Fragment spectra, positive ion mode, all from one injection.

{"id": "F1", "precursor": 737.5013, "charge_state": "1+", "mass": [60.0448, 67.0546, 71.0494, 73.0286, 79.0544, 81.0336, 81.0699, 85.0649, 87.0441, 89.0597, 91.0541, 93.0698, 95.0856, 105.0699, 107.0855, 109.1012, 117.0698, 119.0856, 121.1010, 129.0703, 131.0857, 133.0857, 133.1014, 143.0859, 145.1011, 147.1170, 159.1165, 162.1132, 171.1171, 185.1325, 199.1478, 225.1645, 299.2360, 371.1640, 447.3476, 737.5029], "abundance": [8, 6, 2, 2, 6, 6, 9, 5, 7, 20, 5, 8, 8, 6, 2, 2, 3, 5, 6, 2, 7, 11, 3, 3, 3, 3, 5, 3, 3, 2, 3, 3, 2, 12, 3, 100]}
Likely PPG (12), CC(O)COC(C)COC(C)COC(C)COC(C)COC(C)COC(C)COC(C)COC(C)COC(C)COC(C)COC(C)CO (C36H74O13, [M+Na]+). Class: Organooxygen compounds. This ion alone may not settle the call. Estimated probability 0.78. RT = 5.7 min.
Annotated peaks: 67.0546: C5H7+; 71.0494: C4H7O+; 73.0286: C3H5O2+; 79.0544: C6H7+; 81.0336: C5H5O+; 81.0699: C6H9+; 85.0649: C5H9O+; 87.0441: C4H7O2+; 89.0597: C4H9O2+ from *COC(C)CO; 91.0541: C7H7+; 93.0698: C7H9+; 95.0856: C7H11+; 105.0699: C8H9+; 107.0855: C8H11+; 109.1012: C8H13+; 117.0698: C9H9+; 119.0856: C9H11+; 121.1010: C9H13+; 129.0703: C10H9+; 131.0857: C10H11+; 143.0859: C11H11+; 145.1011: C11H13+; 147.1170: C11H15+; 159.1165: C12H15+; 171.1171: C13H15+; 185.1325: C14H17+; 199.1478: C15H19+; 225.1645: C17H21+; 299.2360: C21H31O+; 737.5029: precursor

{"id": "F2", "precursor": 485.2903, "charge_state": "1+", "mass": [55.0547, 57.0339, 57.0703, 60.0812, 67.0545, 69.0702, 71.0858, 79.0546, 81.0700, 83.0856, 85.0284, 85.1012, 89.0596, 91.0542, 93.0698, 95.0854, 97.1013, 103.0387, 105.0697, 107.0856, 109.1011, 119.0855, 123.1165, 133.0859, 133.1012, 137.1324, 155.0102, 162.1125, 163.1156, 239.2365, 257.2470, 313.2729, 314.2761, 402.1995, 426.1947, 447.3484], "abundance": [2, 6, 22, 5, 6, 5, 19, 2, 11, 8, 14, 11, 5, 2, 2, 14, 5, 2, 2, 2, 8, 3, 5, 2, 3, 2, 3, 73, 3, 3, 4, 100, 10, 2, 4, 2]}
Tentative composition C29H41O6+. A better scan would help confirm this. RT = 5.7 min

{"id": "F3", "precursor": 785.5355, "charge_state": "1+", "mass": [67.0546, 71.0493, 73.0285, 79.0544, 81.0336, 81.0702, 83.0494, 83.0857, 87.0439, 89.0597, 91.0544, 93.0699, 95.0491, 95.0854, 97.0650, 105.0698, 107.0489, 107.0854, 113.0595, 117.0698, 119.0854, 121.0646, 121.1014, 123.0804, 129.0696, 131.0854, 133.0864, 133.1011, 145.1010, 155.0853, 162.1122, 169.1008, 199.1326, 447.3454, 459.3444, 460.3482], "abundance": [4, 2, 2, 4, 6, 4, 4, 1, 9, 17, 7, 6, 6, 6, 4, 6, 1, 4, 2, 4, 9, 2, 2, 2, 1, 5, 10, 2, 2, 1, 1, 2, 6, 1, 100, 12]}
Fragments with one fitting formula: 131.0854 C10H11+, 119.0854 C9H11+, 105.0698 C8H9+, 95.0854 C7H11+, 95.0491 C6H7O+, 93.0699 C7H9+, 91.0544 C7H7+, 89.0597 C4H9O2+, 87.0439 C4H7O2+, 81.0336 C5H5O+. Often a marker: 89.0597 (polyethylene glycol unit); isomers are possible. No confident formula. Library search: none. RT = 5.7 min

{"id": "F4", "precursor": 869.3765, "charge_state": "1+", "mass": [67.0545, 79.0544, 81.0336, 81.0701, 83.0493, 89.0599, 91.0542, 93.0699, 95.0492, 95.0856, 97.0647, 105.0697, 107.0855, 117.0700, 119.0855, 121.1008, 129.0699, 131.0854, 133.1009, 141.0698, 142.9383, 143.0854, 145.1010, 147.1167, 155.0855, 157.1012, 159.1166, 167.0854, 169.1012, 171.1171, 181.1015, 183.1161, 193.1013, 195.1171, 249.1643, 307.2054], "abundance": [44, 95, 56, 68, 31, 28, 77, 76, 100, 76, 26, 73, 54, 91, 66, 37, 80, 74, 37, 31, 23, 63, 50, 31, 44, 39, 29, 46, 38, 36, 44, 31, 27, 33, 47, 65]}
Tentative composition C40H62NaO19+. This spectrum alone may not be enough to confirm it. Estimated probability 0.67. RT = 5.8 min.
Annotated peaks: 67.0545: C5H7+; 79.0544: C6H7+; 81.0336: C5H5O+; 81.0701: C6H9+; 83.0493: C5H7O+; 89.0599: C4H9O2+; 91.0542: C7H7+; 93.0699: C7H9+; 95.0492: C6H7O+; 95.0856: C7H11+; 97.0647: C6H9O+; 105.0697: C8H9+; 107.0855: C8H11+; 117.0700: C9H9+; 119.0855: C9H11+; 121.1008: C9H13+; 129.0699: C10H9+; 131.0854: C10H11+; 141.0698: C11H9+; 143.0854: C11H11+; 145.1010: C11H13+; 147.1167: C11H15+; 155.0855: C12H11+; 157.1012: C12H13+; 159.1166: C12H15+; 167.0854: C13H11+; 169.1012: C13H13+; 171.1171: C13H15+; 181.1015: C14H13+; 183.1161: C14H15+; 193.1013: C15H13+; 195.1171: C15H15+; 249.1643: C19H21+; 307.2054: C22H27O+

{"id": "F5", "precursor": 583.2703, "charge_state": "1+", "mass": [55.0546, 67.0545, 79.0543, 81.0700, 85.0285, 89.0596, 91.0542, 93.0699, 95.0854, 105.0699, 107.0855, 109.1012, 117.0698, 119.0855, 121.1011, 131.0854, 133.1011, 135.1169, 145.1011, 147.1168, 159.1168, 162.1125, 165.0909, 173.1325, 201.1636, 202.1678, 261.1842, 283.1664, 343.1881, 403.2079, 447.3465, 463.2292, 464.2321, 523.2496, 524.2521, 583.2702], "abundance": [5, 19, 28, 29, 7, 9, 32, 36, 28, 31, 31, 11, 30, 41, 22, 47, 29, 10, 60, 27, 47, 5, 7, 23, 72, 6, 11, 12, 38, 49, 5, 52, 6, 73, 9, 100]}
Tentative composition C27H44NaO12+. This ion alone may not settle the call. Estimated probability 0.64. RT = 5.7 min.
Annotated peaks: 55.0546: C4H7+; 67.0545: C5H7+; 79.0543: C6H7+; 81.0700: C6H9+; 85.0285: C4H5O2+; 89.0596: C4H9O2+; 91.0542: C7H7+; 93.0699: C7H9+; 95.0854: C7H11+; 105.0699: C8H9+; 107.0855: C8H11+; 109.1012: C8H13+; 117.0698: C9H9+; 119.0855: C9H11+; 121.1011: C9H13+; 131.0854: C10H11+; 135.1169: C10H15+; 145.1011: C11H13+; 147.1168: C11H15+; 159.1168: C12H15+; 165.0909: C10H13O2+; 173.1325: C13H17+; 201.1636: C15H21+; 261.1842: C17H25O2+; 283.1664: C17H24NaO2+; 343.1881: C19H28NaO4+; 403.2079: C21H32NaO6+; 463.2292: C23H36NaO8+; 523.2496: C25H40NaO10+ loss of C2H4O2; 583.2702: precursor

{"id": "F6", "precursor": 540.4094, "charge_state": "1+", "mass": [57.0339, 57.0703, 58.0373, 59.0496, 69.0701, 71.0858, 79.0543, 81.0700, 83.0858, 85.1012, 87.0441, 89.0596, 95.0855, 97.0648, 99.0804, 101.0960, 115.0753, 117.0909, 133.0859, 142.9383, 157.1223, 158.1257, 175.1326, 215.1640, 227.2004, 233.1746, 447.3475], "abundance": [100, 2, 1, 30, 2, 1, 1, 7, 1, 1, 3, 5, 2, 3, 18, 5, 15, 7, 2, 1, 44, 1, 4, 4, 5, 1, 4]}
C27H58NO9+; most likely C27H54O9 as [M+NH4]+. No structure assigned. Class: Organooxygen compounds. Estimated probability 0.88. RT = 5.8 min.
Annotated peaks: 57.0339: C3H5O+; 59.0496: C3H7O+; 81.0700: C6H9+; 89.0596: C4H9O2+; 99.0804: C6H11O+; 101.0960: C6H13O+; 115.0753: C6H11O2+; 117.0909: C6H13O2+; 157.1223: C9H17O2+; 227.2004: C14H27O2+
Chance of each structure for C27H54O9 [M+NH4]+: C=CCOCC(C)OCC(C)OCC(C)OCC(C)OCC(C)OCC(C)OCC(C)OCC(C)O (in silico) 19%; C=CCOC(C)COC(C)COC(C)COC(C)COC(C)COC(C)COC(C)COC(C)CO (in silico) 3%; not listed 78%

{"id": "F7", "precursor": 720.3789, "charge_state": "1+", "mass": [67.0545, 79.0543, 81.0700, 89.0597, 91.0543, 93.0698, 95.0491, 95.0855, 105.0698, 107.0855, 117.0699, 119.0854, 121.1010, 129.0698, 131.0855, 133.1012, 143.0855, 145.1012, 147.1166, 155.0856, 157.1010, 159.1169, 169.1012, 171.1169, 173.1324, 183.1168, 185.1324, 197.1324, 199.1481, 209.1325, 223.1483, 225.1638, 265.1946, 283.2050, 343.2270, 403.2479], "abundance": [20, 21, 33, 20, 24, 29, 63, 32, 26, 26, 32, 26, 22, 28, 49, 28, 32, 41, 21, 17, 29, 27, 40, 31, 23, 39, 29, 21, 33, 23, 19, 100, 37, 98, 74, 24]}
Formula candidates: C34H58NO15+ (100% of fragment height). If right, neutral C34H54O15, [M+NH4]+. Under C34H58NO15+: fragment formulas: 403.2479 C24H35O5+, 343.2270 C22H31O3+, 283.2050 C20H27O+, 265.1946 C20H25+, 225.1638 C17H21+, 223.1483 C17H19+, 209.1325 C16H17+, 199.1481 C15H19+, 197.1324 C15H17+, 185.1324 C14H17+, 183.1168 C14H15+, 173.1324 C13H17+, 171.1169 C13H15+, 169.1012 C13H13+, 159.1169 C12H15+, 157.1010 C12H13+, 155.0856 C12H11+, 147.1166 C11H15+, 145.1012 C11H13+, 143.0855 C11H11+, 131.0855 C10H11+, 129.0698 C10H9+, 121.1010 C9H13+, 119.0854 C9H11+, 117.0699 C9H9+, 107.0855 C8H11+, 105.0698 C8H9+, 95.0855 C7H11+, 95.0491 C6H7O+, 93.0698 C7H9+, 91.0543 C7H7+, 89.0597 C4H9O2+, 81.0700 C6H9+, 79.0543 C6H7+, 67.0545 C5H7+. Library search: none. RT = 5.8 min

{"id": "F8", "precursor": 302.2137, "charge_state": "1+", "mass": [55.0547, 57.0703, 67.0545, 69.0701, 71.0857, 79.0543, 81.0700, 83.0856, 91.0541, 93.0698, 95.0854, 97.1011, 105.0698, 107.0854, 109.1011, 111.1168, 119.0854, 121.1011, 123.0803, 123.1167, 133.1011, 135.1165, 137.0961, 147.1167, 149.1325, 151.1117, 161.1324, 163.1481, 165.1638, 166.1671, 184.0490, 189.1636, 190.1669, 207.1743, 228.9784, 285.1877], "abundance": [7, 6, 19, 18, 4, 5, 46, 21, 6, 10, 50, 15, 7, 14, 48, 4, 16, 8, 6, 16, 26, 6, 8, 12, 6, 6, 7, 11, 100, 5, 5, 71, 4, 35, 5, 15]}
Tentative composition C16H32NO2S+. A better scan would help confirm this. Estimated probability 0.75. RT = 5.7 min.
Annotated peaks: 55.0547: C4H7+; 57.0703: C4H9+; 67.0545: C5H7+; 69.0701: C5H9+; 71.0857: C5H11+; 79.0543: C6H7+; 81.0700: C6H9+; 83.0856: C6H11+; 91.0541: C7H7+; 93.0698: C7H9+; 95.0854: C7H11+; 97.1011: C7H13+; 105.0698: C8H9+; 107.0854: C8H11+; 109.1011: C8H13+; 111.1168: C8H15+; 119.0854: C9H11+; 121.1011: C9H13+; 123.0803: C8H11O+; 123.1167: C9H15+; 135.1165: C10H15+; 137.0961: C9H13O+; 147.1167: C11H15+; 149.1325: C11H17+; 151.1117: C10H15O+; 161.1324: C12H17+; 163.1481: C12H19+; 165.1638: C12H21+; 189.1636: C14H21+; 207.1743: C14H23O+ loss of C2H9NOS; 285.1877: C16H29O2S+ loss of NH3

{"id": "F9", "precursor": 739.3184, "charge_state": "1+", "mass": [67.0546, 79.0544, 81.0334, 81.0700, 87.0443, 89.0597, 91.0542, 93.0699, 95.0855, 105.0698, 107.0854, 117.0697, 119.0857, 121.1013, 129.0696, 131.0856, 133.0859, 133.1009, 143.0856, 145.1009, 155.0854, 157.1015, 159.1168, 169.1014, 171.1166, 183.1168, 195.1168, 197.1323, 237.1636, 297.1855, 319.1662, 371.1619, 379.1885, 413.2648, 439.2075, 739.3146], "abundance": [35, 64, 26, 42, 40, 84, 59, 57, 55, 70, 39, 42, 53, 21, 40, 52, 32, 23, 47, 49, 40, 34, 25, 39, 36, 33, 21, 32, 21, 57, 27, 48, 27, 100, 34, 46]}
Fragments with one fitting formula: 171.1166 C13H15+, 169.1014 C13H13+, 159.1168 C12H15+, 157.1015 C12H13+, 155.0854 C12H11+, 145.1009 C11H13+, 143.0856 C11H11+, 131.0856 C10H11+, 129.0696 C10H9+, 121.1013 C9H13+, 119.0857 C9H11+, 117.0697 C9H9+, 107.0854 C8H11+, 105.0698 C8H9+, 95.0855 C7H11+, 93.0699 C7H9+, 91.0542 C7H7+, 89.0597 C4H9O2+, 87.0443 C4H7O2+, 81.0700 C6H9+, 81.0334 C5H5O+, 79.0544 C6H7+, 67.0546 C5H7+. Often a marker: 91.0542 (benzyl or tropylium), 89.0597 (polyethylene glycol unit); isomers are possible. No confident formula. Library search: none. RT = 5.7 min

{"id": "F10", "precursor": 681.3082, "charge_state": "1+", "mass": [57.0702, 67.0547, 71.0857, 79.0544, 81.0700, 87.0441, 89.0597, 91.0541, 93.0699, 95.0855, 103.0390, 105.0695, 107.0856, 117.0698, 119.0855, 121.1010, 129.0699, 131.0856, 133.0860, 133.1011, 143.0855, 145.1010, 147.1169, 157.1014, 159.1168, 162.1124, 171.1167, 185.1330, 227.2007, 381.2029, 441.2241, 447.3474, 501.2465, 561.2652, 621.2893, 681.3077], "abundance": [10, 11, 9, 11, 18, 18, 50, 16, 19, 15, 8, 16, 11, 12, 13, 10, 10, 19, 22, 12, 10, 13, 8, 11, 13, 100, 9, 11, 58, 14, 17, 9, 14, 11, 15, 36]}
Neutral losses: C2H4O2 to 621.2893, C6H12O6 to 501.2465. Fragments with one fitting formula: 171.1167 C13H15+, 162.1124 C7H16NO3+, 159.1168 C12H15+, 157.1014 C12H13+, 147.1169 C11H15+, 145.1010 C11H13+, 143.0855 C11H11+, 131.0856 C10H11+, 129.0699 C10H9+, 121.1010 C9H13+, 119.0855 C9H11+, 117.0698 C9H9+, 107.0856 C8H11+, 105.0695 C8H9+, 103.0390 C4H7O3+, 95.0855 C7H11+, 93.0699 C7H9+, 91.0541 C7H7+, 89.0597 C4H9O2+, 87.0441 C4H7O2+, 81.0700 C6H9+, 79.0544 C6H7+, 71.0857 C5H11+, 67.0547 C5H7+, 57.0702 C4H9+. Often a marker: 91.0541 (benzyl or tropylium), 89.0597 (polyethylene glycol unit); isomers are possible. Formula candidates: C29H49N2O16+ (96% of fragment height). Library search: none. RT = 5.8 min

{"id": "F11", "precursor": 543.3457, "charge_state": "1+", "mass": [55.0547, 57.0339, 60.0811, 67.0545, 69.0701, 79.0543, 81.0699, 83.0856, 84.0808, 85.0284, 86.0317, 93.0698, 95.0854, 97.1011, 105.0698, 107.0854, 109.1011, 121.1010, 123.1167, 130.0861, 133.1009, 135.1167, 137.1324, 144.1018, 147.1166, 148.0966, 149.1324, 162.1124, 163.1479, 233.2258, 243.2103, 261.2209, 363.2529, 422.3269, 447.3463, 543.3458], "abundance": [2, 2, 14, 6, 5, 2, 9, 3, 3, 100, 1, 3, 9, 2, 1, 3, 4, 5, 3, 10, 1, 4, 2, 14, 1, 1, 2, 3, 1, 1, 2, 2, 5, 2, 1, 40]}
Formula candidates: C28H51N2O6S+ (100% of fragment height). Under C28H51N2O6S+: fragment formulas: 363.2529 C22H35O4+, 144.1018 C7H14NO2+, 130.0861 C6H12NO2+, 121.1010 C9H13+, 109.1011 C8H13+, 95.0854 C7H11+, 85.0284 C4H5O2+, 81.0699 C6H9+, 69.0701 C5H9+, 67.0545 C5H7+, 60.0811 C3H10N+. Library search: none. RT = 5.8 min

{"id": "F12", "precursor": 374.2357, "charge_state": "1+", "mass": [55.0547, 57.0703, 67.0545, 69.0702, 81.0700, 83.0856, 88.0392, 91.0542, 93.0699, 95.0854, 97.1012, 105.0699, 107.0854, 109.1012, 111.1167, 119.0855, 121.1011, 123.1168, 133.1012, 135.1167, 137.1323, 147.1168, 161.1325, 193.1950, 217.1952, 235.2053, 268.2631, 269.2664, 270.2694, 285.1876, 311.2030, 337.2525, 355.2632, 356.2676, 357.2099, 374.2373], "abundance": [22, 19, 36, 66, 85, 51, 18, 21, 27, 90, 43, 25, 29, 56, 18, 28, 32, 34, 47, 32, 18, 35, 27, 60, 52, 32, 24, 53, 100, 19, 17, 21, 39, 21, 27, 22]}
C19H36NO4S+; most likely C19H35NO4S as [M+H]+. No structure assigned. Estimated probability 0.81. RT = 5.7 min.
Annotated peaks: 55.0547: C4H7+; 57.0703: C4H9+; 67.0545: C5H7+; 69.0702: C5H9+; 81.0700: C6H9+; 83.0856: C6H11+; 88.0392: C3H6NO2+; 91.0542: C7H7+; 93.0699: C7H9+; 95.0854: C7H11+; 97.1012: C7H13+; 105.0699: C8H9+; 107.0854: C8H11+; 109.1012: C8H13+; 111.1167: C8H15+; 119.0855: C9H11+; 121.1011: C9H13+; 123.1168: C9H15+; 135.1167: C10H15+; 137.1323: C10H17+; 147.1168: C11H15+; 161.1325: C12H17+; 193.1950: C14H25+; 217.1952: C16H25+; 235.2053: C16H27O+; 268.2631: C17H34NO+; 285.1876: C16H29O2S+ loss of C3H7NO2; 311.2030: C18H31O2S+ loss of CH5NO2; 357.2099: C19H33O4S+ loss of NH3; 374.2373: precursor
Chance of each structure for C19H35NO4S [M+H]+: CCCCCCC=CCCCCCC(CC(=O)O)SCC(N)C(=O)O (in silico) 10%; not listed 90%

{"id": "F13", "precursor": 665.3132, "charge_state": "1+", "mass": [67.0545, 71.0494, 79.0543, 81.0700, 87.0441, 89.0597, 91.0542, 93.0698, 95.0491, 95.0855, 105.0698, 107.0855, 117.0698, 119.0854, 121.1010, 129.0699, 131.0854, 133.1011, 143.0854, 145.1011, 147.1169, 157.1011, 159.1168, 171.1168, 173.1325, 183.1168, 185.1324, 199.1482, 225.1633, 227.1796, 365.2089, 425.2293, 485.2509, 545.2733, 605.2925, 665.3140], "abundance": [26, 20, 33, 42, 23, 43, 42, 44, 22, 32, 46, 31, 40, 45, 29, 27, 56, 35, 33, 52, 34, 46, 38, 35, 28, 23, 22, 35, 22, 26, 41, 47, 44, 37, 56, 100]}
Tentative composition C32H50NaO13+. This ion alone may not settle the call. Estimated probability 0.73. RT = 5.8 min.
Annotated peaks: 67.0545: C5H7+; 71.0494: C4H7O+; 79.0543: C6H7+; 81.0700: C6H9+; 87.0441: C4H7O2+; 89.0597: C4H9O2+; 91.0542: C7H7+; 93.0698: C7H9+; 95.0491: C6H7O+; 95.0855: C7H11+; 105.0698: C8H9+; 107.0855: C8H11+; 117.0698: C9H9+; 119.0854: C9H11+; 121.1010: C9H13+; 129.0699: C10H9+; 131.0854: C10H11+; 143.0854: C11H11+; 145.1011: C11H13+; 147.1169: C11H15+; 157.1011: C12H13+; 159.1168: C12H15+; 171.1168: C13H15+; 173.1325: C13H17+; 183.1168: C14H15+; 185.1324: C14H17+; 199.1482: C15H19+; 225.1633: C17H21+; 227.1796: C17H23+; 365.2089: C22H30NaO3+; 425.2293: C24H34NaO5+; 485.2509: C26H38NaO7+; 605.2925: C30H46NaO11+ loss of C2H4O2; 665.3140: precursor

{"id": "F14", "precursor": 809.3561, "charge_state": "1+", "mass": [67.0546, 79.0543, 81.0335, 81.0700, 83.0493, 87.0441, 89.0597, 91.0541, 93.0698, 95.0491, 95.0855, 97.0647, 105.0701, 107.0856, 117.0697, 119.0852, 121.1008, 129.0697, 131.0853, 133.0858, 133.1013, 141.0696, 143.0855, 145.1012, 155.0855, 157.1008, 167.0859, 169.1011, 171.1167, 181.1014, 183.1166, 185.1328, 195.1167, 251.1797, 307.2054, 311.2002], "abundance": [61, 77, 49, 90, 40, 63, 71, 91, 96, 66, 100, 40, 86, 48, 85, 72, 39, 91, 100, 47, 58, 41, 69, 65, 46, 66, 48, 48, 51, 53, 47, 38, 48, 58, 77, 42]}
Fragments with one fitting formula: 171.1167 C13H15+, 169.1011 C13H13+, 157.1008 C12H13+, 155.0855 C12H11+, 145.1012 C11H13+, 143.0855 C11H11+, 141.0696 C11H9+, 131.0853 C10H11+, 129.0697 C10H9+, 121.1008 C9H13+, 119.0852 C9H11+, 117.0697 C9H9+, 107.0856 C8H11+, 105.0701 C8H9+, 97.0647 C6H9O+, 95.0855 C7H11+, 95.0491 C6H7O+, 93.0698 C7H9+, 91.0541 C7H7+, 89.0597 C4H9O2+, 87.0441 C4H7O2+, 83.0493 C5H7O+, 81.0700 C6H9+, 81.0335 C5H5O+, 79.0543 C6H7+, 67.0546 C5H7+. Often a marker: 91.0541 (benzyl or tropylium), 89.0597 (polyethylene glycol unit); isomers are possible. No confident formula. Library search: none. RT = 5.8 min

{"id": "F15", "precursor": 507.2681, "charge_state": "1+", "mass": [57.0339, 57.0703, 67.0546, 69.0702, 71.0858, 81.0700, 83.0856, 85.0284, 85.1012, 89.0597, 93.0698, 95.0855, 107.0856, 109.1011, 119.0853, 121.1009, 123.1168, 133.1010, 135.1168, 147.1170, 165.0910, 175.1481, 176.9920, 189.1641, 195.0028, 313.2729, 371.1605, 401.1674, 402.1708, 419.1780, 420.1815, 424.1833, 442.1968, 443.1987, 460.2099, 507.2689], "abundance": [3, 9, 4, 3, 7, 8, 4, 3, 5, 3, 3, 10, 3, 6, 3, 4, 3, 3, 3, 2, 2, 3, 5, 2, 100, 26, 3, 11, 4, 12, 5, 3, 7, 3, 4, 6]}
Likely the lipid LPG 16:0 (C22H45O9P, [M+Na]+). Estimated probability 0.83. RT = 5.7 min.
Annotated peaks: 57.0703: C4H9+; 67.0546: C5H7+; 71.0858: C5H11+; 81.0700: C6H9+; 85.1012: C6H13+; 95.0855: C7H11+; 109.1011: C8H13+; 176.9920: C3H7NaO5P+; 195.0028: C3H9NaO6P+; 313.2729: C19H37O3+; 507.2689: precursor

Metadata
Source: Homo sapiens
Mass spectrometer: Q Exactive
Study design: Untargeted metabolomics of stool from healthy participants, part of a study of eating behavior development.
Method: C18 RP-UHPLC, Q Exactive, positive mode
Clinical group: healthy
Material: stool
Extract: ethanol-water (9:1)
Study: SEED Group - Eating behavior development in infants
Tags: Metabolomics
